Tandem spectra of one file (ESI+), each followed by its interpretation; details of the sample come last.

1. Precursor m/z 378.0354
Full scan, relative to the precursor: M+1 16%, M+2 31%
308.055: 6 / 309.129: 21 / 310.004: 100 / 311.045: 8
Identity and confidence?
Reads as inorganic or metal-containing ion. This scan alone may not settle the call. Estimated probability 0.78. Eluted at 3405 s. Collision energy 35.

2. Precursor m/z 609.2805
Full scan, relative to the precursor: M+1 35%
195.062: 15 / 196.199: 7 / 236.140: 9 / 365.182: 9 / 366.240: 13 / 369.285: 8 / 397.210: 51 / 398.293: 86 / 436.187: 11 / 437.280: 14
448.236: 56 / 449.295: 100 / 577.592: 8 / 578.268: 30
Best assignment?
Ion formula probably C33H41N2O9+. Estimated probability 0.52. Eluted at 3400 s. Collision energy 35.
Structure candidates for C33H40N2O9 [M+H]+, most likely first: Reserpine, COC(=O)C1C2CC3c4[nH]c5cc(OC)ccc5c4CCN3CC2CC(OC(=O)c2cc(OC)c(OC)c(OC)c2)C1OC (0.30) | Methoserpidine, COC(=O)C1C2CC3c4[nH]c5ccc(OC)cc5c4CCN3CC2CC(OC(=O)c2cc(OC)c(OC)c(OC)c2)C1OC (0.04) | not listed (0.66)
Assigned peaks: 195.062: C5H11N2O6+ | 365.182: C16H29O9+ | 397.210: C23H29N2O4+

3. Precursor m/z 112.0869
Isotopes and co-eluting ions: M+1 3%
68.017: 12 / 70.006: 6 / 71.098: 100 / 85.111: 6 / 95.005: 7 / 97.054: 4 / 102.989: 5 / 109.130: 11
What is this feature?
Ion formula probably C5H10N3+. Much of the strong signal is not assigned to this ion. Eluted at 3421 s. Collision energy 35.

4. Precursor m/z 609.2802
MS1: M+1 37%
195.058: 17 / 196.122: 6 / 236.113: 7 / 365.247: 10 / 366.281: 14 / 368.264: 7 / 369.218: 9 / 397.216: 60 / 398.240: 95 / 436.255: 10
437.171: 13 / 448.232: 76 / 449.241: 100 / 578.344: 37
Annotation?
Tentatively Reserpine, COC(=O)C1C2CC3c4[nH]c5cc(OC)ccc5c4CCN3CC2CC(OC(=O)c2cc(OC)c(OC)c(OC)c2)C1OC (C33H40N2O9, [M+H]+). This scan alone may not settle the call. Estimated probability 0.52. Eluted at 3396 s. Collision energy 35.
Structure candidates for C33H40N2O9 [M+H]+, most likely first: Reserpine, COC(=O)C1C2CC3c4[nH]c5cc(OC)ccc5c4CCN3CC2CC(OC(=O)c2cc(OC)c(OC)c(OC)c2)C1OC (0.52) | Methoserpidine, COC(=O)C1C2CC3c4[nH]c5ccc(OC)cc5c4CCN3CC2CC(OC(=O)c2cc(OC)c(OC)c(OC)c2)C1OC (0.06) | not listed (0.42)
Assigned peaks: 236.113: C9H18NO6+ | 366.281: C25H36NO+ | 437.171: C24H25N2O6+ (C9H16O3 lost) | 448.232: C24H34NO7+ (C9H7NO2 lost) | 449.241: C27H33N2O4+ (C6H8O5 lost)

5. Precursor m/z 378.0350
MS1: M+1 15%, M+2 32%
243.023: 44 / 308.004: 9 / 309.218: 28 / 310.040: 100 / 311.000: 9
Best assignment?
Reads as inorganic or metal-containing ion. This scan alone may not settle the call. Estimated probability 0.78. Eluted at 3414 s. Collision energy 35.

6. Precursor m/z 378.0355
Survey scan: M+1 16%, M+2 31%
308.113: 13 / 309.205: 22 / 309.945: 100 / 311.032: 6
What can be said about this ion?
Reads as inorganic or metal-containing ion. This scan alone may not settle the call. Estimated probability 0.78. Eluted at 3397 s. Collision energy 35.

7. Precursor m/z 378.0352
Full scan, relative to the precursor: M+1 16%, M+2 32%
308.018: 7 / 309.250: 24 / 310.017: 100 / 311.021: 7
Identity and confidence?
Reads as inorganic or metal-containing ion. This scan alone may not settle the call. Estimated probability 0.78. Eluted at 3403 s. Collision energy 35.

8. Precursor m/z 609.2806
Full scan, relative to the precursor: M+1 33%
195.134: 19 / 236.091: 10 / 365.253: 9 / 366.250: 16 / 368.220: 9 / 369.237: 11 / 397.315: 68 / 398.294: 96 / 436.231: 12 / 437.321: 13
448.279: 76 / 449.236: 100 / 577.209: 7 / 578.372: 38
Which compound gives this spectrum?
Ion formula probably C33H41N2O9+. This scan alone may not settle the call. Eluted at 3394 s. Collision energy 35.

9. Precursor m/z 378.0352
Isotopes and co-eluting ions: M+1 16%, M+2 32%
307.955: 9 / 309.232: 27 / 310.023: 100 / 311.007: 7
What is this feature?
Reads as inorganic or metal-containing ion. This scan alone may not settle the call. Estimated probability 0.78. Eluted at 3412 s. Collision energy 35.

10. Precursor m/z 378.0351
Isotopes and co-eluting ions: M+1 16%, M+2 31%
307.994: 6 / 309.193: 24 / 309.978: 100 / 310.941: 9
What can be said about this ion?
Reads as inorganic or metal-containing ion. Estimated probability 0.80. Eluted at 3399 s. Collision energy 35.

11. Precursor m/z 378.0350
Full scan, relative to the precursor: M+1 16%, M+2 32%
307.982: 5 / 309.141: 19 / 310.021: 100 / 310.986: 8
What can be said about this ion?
Reads as inorganic or metal-containing ion. This scan alone may not settle the call. Estimated probability 0.78. Eluted at 3408 s. Collision energy 35.

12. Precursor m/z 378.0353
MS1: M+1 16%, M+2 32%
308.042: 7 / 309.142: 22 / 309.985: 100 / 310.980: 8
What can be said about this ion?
Reads as inorganic or metal-containing ion. Estimated probability 0.80. Eluted at 3401 s. Collision energy 35.

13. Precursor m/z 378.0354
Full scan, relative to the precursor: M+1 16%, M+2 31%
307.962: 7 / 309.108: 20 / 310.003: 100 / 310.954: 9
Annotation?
Reads as inorganic or metal-containing ion. This scan alone may not settle the call. Estimated probability 0.78. Eluted at 3406 s. Collision energy 35.

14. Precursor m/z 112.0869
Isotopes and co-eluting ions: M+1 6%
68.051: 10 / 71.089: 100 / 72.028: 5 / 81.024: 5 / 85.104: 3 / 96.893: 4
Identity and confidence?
Ion formula probably C5H10N3+. Eluted at 3416 s. Collision energy 35.

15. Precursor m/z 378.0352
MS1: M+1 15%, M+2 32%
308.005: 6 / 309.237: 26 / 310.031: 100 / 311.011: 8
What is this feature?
Reads as inorganic or metal-containing ion. This scan alone may not settle the call. Estimated probability 0.78. Eluted at 3393 s. Collision energy 35.

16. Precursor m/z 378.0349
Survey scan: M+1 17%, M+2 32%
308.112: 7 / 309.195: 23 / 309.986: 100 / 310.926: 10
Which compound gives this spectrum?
Reads as inorganic or metal-containing ion. This scan alone may not settle the call. Estimated probability 0.78. Eluted at 3395 s. Collision energy 35.

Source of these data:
Listed for the study as a whole: Jatropha curcas, blank sample
Acquired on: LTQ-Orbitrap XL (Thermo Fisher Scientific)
Sample: isolate: KDRI2022_SE15_JC0001; tissue: fruit; dev stage: stage 1 (female flower-buds)
Dataset: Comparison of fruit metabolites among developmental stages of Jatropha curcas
